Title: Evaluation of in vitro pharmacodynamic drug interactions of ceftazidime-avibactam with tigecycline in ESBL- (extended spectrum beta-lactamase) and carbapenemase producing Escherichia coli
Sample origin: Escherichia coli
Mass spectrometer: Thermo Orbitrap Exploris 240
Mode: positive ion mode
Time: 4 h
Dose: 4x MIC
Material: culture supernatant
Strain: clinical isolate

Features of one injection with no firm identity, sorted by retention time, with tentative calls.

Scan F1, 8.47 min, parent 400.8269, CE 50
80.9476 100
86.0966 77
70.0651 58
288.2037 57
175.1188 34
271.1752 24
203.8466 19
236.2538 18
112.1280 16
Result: Likely inorganic or metal-containing ion. A better scan would help confirm this. The spectrum may be mixed.

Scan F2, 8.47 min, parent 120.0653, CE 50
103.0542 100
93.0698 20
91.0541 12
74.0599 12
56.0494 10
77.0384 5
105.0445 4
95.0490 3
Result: The ion is C4H10NO3+. The spectrum may be mixed.

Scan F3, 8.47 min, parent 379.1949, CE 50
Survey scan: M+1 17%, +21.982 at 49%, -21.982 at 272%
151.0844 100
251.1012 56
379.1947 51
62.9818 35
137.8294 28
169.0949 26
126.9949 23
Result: The ion is C16H28N4NaO5+. This ion alone may not settle the call.

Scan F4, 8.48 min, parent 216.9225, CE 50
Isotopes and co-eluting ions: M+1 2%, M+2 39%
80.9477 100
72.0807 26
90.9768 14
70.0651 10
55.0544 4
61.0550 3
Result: Reads as salt cluster ion (C2O2ClF3Na3+).

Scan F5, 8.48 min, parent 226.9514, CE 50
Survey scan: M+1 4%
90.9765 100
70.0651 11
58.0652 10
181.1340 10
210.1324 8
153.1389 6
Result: Reads as salt cluster ion (C3H3O6Na4+). A better scan would help confirm this.

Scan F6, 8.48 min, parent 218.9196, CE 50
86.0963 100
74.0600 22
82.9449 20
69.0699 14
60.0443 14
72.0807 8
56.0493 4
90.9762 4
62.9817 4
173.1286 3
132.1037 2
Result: No confident formula. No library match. The spectrum may be mixed.

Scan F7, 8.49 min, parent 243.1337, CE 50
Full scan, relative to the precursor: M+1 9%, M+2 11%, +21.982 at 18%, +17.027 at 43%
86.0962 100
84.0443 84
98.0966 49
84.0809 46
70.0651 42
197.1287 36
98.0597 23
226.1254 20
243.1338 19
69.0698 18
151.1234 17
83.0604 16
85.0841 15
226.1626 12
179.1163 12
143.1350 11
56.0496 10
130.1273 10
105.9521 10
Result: Neutral losses: CH2O2 to 197.1287. Ion C11H19N2O4+, likely [M+H]+ of C11H18N2O4; structure open. A better scan would help confirm this.

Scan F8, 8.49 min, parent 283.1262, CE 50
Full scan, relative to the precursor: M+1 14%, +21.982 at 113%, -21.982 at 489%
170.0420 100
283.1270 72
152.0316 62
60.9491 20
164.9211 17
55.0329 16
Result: Ion C11H20N2NaO5+, likely [M+Na]+ of C11H20N2O5; structure open. Class: Carboxylic acids and derivatives.
Candidates for C11H20N2O5 [M+Na]+, with the chance of each: gamma-Glutamylleucine, CC(C)CC(NC(=O)CCC(N)C(=O)O)C(=O)O (10%) | gamma-Glu-Ile, CCC(C)C(NC(=O)CCC(N)C(=O)O)C(=O)O (4%) | something else (86%)
